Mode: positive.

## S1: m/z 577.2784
155.0103 100 C3H8O5P+
261.2212 72 C18H29O+
335.2579 58 C21H35O3+
95.0860 29 C7H11+
243.2107 28 C18H27+
135.1168 25 C10H15+
81.0705 21 C6H9+
123.1170 19 C9H15+
109.1014 18 C8H13+
121.1015 16 C9H13+
Annotation: Ion formula probably C27H46O11P+. (p = 0.78). RT = 1065 s

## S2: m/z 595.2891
335.2579 100 C21H35O3+
155.0102 25 C3H8O5P+
261.2211 16 C18H29O+
81.0705 13 C6H9+
121.1015 13 C9H13+
95.0859 10 C7H11+
109.1014 9 C8H13+
243.2108 8 C18H27+
149.1324 8 C11H17+
107.0858 8 C8H11+
Annotation: Likely the lipid LPI 18:3 (C27H47O12P, [M+H]+). (p = 0.75). RT = 1065 s

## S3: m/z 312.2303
98.9846 100 H4O4P+
155.0467 65 C4H12O4P+
211.1093 44 C8H20O4P+
280.2634 35
267.1718 22 C12H28O4P+ (loss of C2H7N)
216.0148 17
271.9828 10
161.0564 7
215.9565 7
140.0108 6
Annotation: Ion formula probably C14H35NO4P+. Class: Organic phosphoric acids and derivatives. (p = 0.72). RT = 1065 s.
Possible structures for C14H31O4P [M+NH4]+ (probability): 0.11 dibutyl hexyl phosphate, CCCCCCOP(=O)(OCCCC)OCCCC; 0.04 butyl ethyl octyl phosphate, CCCCCCCCOP(=O)(OCC)OCCCC; 0.85 something else

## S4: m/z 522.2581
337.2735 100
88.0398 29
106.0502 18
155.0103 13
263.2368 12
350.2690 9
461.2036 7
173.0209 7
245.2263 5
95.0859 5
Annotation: Small ions: 106.0502 C3H8NO3+, 88.0398 C3H6NO2+. Formula: undetermined. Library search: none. RT = 1066 s

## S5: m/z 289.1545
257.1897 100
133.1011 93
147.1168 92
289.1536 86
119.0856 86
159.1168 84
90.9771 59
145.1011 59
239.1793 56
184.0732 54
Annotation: Small ions: 159.1168 C12H15+, 147.1168 C11H15+, 145.1011 C11H13+, 133.1011 C10H13+, 119.0856 C9H11+. Formula: undetermined. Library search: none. RT = 1069 s

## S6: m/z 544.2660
457.2321 100 C21H39NaO7P+ (loss of C3H5NO2)
207.9980 50 C3H8NNaO6P+
337.2731 35
439.2216 34 C21H37NaO6P+
544.2640 29 precursor
217.2134 17
195.0026 10 C3H9NaO6P+
120.9660 9
377.2661 6 C21H38NaO4+
217.2203 5
Annotation: Likely the lipid LPS 18:2 (C24H44NO9P, [M+Na]+). (p = 0.88). RT = 1071 s

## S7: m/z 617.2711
283.0187 100 C6H13NaO9P+
335.2580 82 C21H35O3+
617.2691 76 precursor
437.2061 74 C21H35NaO6P+
283.1052 58
265.0084 43 C6H11NaO8P+
89.0602 30 C4H9O2+
133.0858 23 C6H13O3+
304.3772 22
455.2161 22 C21H37NaO7P+
Annotation: Likely the lipid LPI 18:3 (C27H47O12P, [M+Na]+). This scan alone may not settle the call. (p = 0.74). RT = 1072 s

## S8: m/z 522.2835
337.2736 100 C21H37O3+
88.0399 33 C3H6NO2+
106.0502 23 C3H8NO3+
263.2368 17 C18H31O+
155.0103 16 C3H8O5P+
350.2691 10 C21H36NO3+
245.2264 7 C18H29+
173.0210 6 C3H10O6P+
95.0859 6 C7H11+
149.1326 3
Annotation: A weak lead: LPS 18:2, C24H44NO9P, [M+H]+. (p = 0.64). RT = 1073 s

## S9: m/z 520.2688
335.2579 100 C21H35O3+
184.0733 72 C5H15NO4P+
88.0399 44 C3H6NO2+
104.1073 42 C5H14NO+
185.0766 23
106.0502 22 C3H8NO3+
217.2144 21
261.2213 20 C18H29O+
186.0773 17
105.1107 15
Annotation: A weak lead: LPS 18:3, C24H42NO9P, [M+H]+. (p = 0.55). RT = 1073 s

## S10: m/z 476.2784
335.2578 100 C21H35O3+
215.2209 54
304.2633 29 C20H34NO+
313.2733 19 C19H37O3+
433.2327 14
62.0608 13 C2H8NO+
164.0083 11
120.9662 10
133.0859 5 C6H13O3+
95.0859 5 C7H11+
Annotation: Likely the lipid LPE 18:3 (C23H42NO7P, [M+H]+). (p = 0.75). RT = 1074 s

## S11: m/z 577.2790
155.0103 100 C3H8O5P+
261.2213 76 C18H29O+
335.2580 65 C21H35O3+
95.0860 40 C7H11+
109.1012 32 C8H13+
81.0704 28 C6H9+
243.2106 26 C18H27+
135.1169 24 C10H15+
121.1014 22 C9H13+
149.1325 21 C11H17+
Annotation: Ion formula probably C27H46O11P+. (p = 0.78). RT = 1074 s

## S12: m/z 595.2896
335.2580 100 C21H35O3+
155.0103 21 C3H8O5P+
261.2213 20 C18H29O+
121.1013 18 C9H13+
135.1168 16 C10H15+
95.0859 14 C7H11+
81.0704 13 C6H9+
93.0703 12 C7H9+
107.0857 10 C8H11+
98.9846 10 H4O4P+
Annotation: Likely the lipid LPI 18:3 (C27H47O12P, [M+H]+). (p = 0.73). RT = 1074 s

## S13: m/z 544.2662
457.2322 100 C21H39NaO7P+ (loss of C3H5NO2)
207.9980 39 C3H8NNaO6P+
439.2216 36 C21H37NaO6P+
337.2735 29
544.2643 24 precursor
120.9662 8
377.2658 6 C21H38NaO4+
195.0028 6 C3H9NaO6P+
189.9875 5 C3H6NNaO5P+
359.2554 5 C21H36NaO3+
Annotation: Likely the lipid LPS 18:2 (C24H44NO9P, [M+Na]+). (p = 0.88). RT = 1079 s

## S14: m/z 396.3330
89.0602 100 C4H9O2+
133.0859 83 C6H13O3+
239.1488 31 C10H23O6+
85.1017 24 C6H13+
379.3051 24 C20H43O6+ (loss of NH3)
71.0862 23 C5H11+
177.1119 18 C8H17O4+
229.2161 11
57.0707 9 C4H9+
195.1226 9 C8H19O5+
Annotation: Tentatively 2-[2-[2-[2-(2-decoxyethoxy)ethoxy]ethoxy]ethoxy]ethanol, CCCCCCCCCCOCCOCCOCCOCCOCCO or a related isomer (C20H42O6, [M+NH4]+). Class: Organooxygen compounds. (p = 0.52). RT = 1081 s.
Possible structures for C20H42O6 [M+NH4]+ (probability): 0.52 2-[2-[2-[2-(2-decoxyethoxy)ethoxy]ethoxy]ethoxy]ethanol, CCCCCCCCCCOCCOCCOCCOCCOCCO; 0.06 CCCCC(C)CCCCOCCOCCOCCOCCOCCO; 0.05 CCCCCCC(C)CCOCCOCCOCCOCCOCCO; 0.04 CC(C)CCCCCCCOCCOCCOCCOCCOCCO; 0.04 CCCCCC(C)CCCOCCOCCOCCOCCOCCO; 0.29 something else

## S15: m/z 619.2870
283.0189 100 C6H13NaO9P+
439.2217 95 C21H37NaO6P+
619.2850 71 precursor
337.2733 53
265.0079 29 C6H11NaO8P+
457.2314 22 C21H39NaO7P+
104.1073 16
203.0525 13 C6H12NaO6+
176.9923 12 C3H7NaO5P+
405.7030 12
Annotation: A weak lead: LPI 18:2, C27H49O12P, [M+Na]+. (p = 0.61). RT = 1081 s

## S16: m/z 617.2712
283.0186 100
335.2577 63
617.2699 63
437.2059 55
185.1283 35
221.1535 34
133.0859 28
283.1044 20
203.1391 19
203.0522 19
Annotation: Mass differences fit C6H12O6 to 437.2059. Tentative formulas, best first: C31H41N2O11+, score 0.08. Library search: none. RT = 1081 s

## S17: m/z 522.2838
337.2735 100 C21H37O3+
88.0398 36 C3H6NO2+
106.0501 22 C3H8NO3+
184.0733 18 C5H15NO4P+
155.0103 18 C3H8O5P+
263.2368 13 C18H31O+
350.2689 10 C21H36NO3+
173.0209 10 C3H10O6P+
185.0765 9
245.2266 6 C18H29+
Annotation: Likely the lipid LPS 18:2 (C24H44NO9P, [M+H]+). This ion alone may not settle the call. (p = 0.83). RT = 1082 s

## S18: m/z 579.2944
155.0103 100 C3H8O5P+
337.2737 50 C21H37O3+
263.2368 21 C18H31O+
95.0860 16 C7H11+
245.2265 15 C18H29+
81.0704 13 C6H9+
98.9846 11 H4O4P+
109.1015 10 C8H13+
123.1170 7 C9H15+
317.0634 6 C9H18O10P+
Annotation: Ion formula probably C27H48O11P+. Class: Glycerophospholipids. (p = 0.81). RT = 1083 s

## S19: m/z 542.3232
146.9817 100 C2H5NaO4P+
483.2480 75 C23H41NaO7P+ (loss of C3H9N)
337.2735 45
215.0706 21 C13H11O3+
86.0970 21 C5H12N+
542.3218 15 precursor
215.0640 13
455.2167 8 C21H37NaO7P+ (loss of C5H13N)
359.2553 8 C21H36NaO3+
188.0085 6 C4H8NNaO4P+
Annotation: Likely formula C26H50NO7P ([M+Na]+, ion C26H50NNaO7P+). Class: Glycerophospholipids. (p = 0.93). RT = 1084 s

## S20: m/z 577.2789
215.2242 100
155.0103 69 C3H8O5P+
261.2212 52 C18H29O+
335.2578 39 C21H35O3+
95.0859 37 C7H11+
109.1014 27 C8H13+
81.0704 23 C6H9+
135.1167 23 C10H15+
123.1170 22 C9H15+
83.0861 22 C6H11+
Annotation: Ion formula probably C27H46O11P+. (p = 0.78). RT = 1084 s

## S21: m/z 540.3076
481.2323 100 C23H39NaO7P+ (loss of C3H9N)
104.1073 82 C5H14NO+
146.9817 26 C2H5NaO4P+
86.0970 15 C5H12N+
335.2578 11
540.3052 7 precursor
405.7496 7
184.0737 6
357.2403 6
405.7635 5
Annotation: Likely formula C26H48NO7P ([M+Na]+, ion C26H48NNaO7P+). Class: Glycerophospholipids. (p = 0.94). RT = 1084 s

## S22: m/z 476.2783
433.2322 100
335.2578 93 C21H35O3+
304.2635 29 C20H34NO+
415.2222 20
313.2732 19 C19H37O3+
476.2737 12 precursor
62.0607 7 C2H8NO+
133.0860 6 C6H13O3+
406.1532 5
93.0703 5 C7H9+
Annotation: Ion formula probably C23H43NO7P+. Class: Glycerophospholipids. (p = 0.75). RT = 1084 s

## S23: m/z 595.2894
335.2577 100 C21H35O3+
155.0103 16 C3H8O5P+
261.2214 15 C18H29O+
283.0189 15
81.0705 15 C6H9+
95.0859 14 C7H11+
93.0703 13 C7H9+
107.0857 11 C8H11+
121.1013 11 C9H13+
135.1168 10 C10H15+
Annotation: A weak lead: LPI 18:3, C27H47O12P, [M+H]+. (p = 0.58). RT = 1084 s

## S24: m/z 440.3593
89.0602 100 C4H9O2+
133.0860 72 C6H13O3+
177.1121 29 C8H17O4+
85.1018 23 C6H13+
71.0862 18 C5H11+
283.1749 15 C12H27O7+
363.2889 12
57.0707 10 C4H9+
423.3317 9 C22H47O7+ (loss of NH3)
229.2163 8 C14H29O2+
Annotation: Tentatively CCCCCCCCCCOCCOCCOCCOCCOCCOCCO or a related isomer (C22H46O7, [M+NH4]+). Class: Organooxygen compounds. (p = 0.62). RT = 1087 s.
Possible structures for C22H46O7 [M+NH4]+ (probability): 0.62 CCCCCCCCCCOCCOCCOCCOCCOCCOCCO; 0.06 CC(C)CCCCCCCOCCOCCOCCOCCOCCOCCO; 0.32 something else

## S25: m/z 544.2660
457.2322 100 C21H39NaO7P+ (loss of C3H5NO2)
207.9981 33 C3H8NNaO6P+
337.2736 26 C21H37O3+
439.2216 25 C21H37NaO6P+
544.2648 22 precursor
216.2065 15
120.9663 10
146.9818 7 C2H5NaO4P+
216.2133 6
195.0029 5 C3H9NaO6P+
Annotation: Likely the lipid LPS 18:2 (C24H44NO9P, [M+Na]+). (p = 0.87). RT = 1088 s

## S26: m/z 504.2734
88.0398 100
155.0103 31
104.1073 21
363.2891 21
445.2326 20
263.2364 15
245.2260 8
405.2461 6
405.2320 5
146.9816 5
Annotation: Small ions: 104.1073 C5H14NO+, 88.0398 C3H6NO2+. Formula: undetermined. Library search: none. RT = 1089 s

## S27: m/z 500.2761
457.2321 100 C21H39NaO7P+ (loss of C2H5N)
195.0028 47 C3H9NaO6P+
86.0969 44 C5H12N+
441.2394 22
337.2735 16
439.2217 14 C21H37NaO6P+ (loss of C2H7NO)
163.0153 12
500.2771 8 precursor
181.0260 7
184.0733 7
Annotation: Likely the lipid LPE 18:2 (C23H44NO7P, [M+Na]+). (p = 0.75). RT = 1090 s

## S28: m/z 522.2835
337.2734 100 C21H37O3+
88.0398 33 C3H6NO2+
106.0501 27 C3H8NO3+
184.0733 26 C5H15NO4P+
155.0103 20 C3H8O5P+
263.2368 20 C18H31O+
173.0210 12 C3H10O6P+
185.0766 11
350.2691 10 C21H36NO3+
245.2263 7 C18H29+
Annotation: Likely the lipid LPS 18:2 (C24H44NO9P, [M+H]+). This ion alone may not settle the call. (p = 0.84). RT = 1091 s

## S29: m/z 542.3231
146.9817 100 C2H5NaO4P+
215.0627 54
483.2480 54 C23H41NaO7P+ (loss of C3H9N)
337.2734 36
86.0969 21 C5H12N+
542.3210 16 precursor
455.2174 10 C21H37NaO7P+ (loss of C5H13N)
359.2549 10 C21H36NaO3+
215.0564 8
188.0082 7 C4H8NNaO4P+
Annotation: Likely formula C26H50NO7P ([M+Na]+, ion C26H50NNaO7P+). Class: Glycerophospholipids. (p = 0.89). RT = 1092 s

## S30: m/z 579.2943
155.0103 100 C3H8O5P+
337.2735 46 C21H37O3+
263.2368 33 C18H31O+
245.2261 18 C18H29+
95.0860 14 C7H11+
109.1015 14 C8H13+
81.0704 11 C6H9+
98.9846 9 H4O4P+
317.0632 8 C9H18O10P+
149.1326 7 C11H17+
Annotation: Ion formula probably C27H48O11P+. Class: Glycerophospholipids. (p = 0.81). RT = 1092 s

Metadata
Sample origin: Euploea core
Acquired on: Q Exactive
Study design: Untargeted metabolomics of a gut segment (midgut, MG1) from the butterfly Euploea core.
Data set: Euploeacore ECMG1gutsegment untargeted mzxml
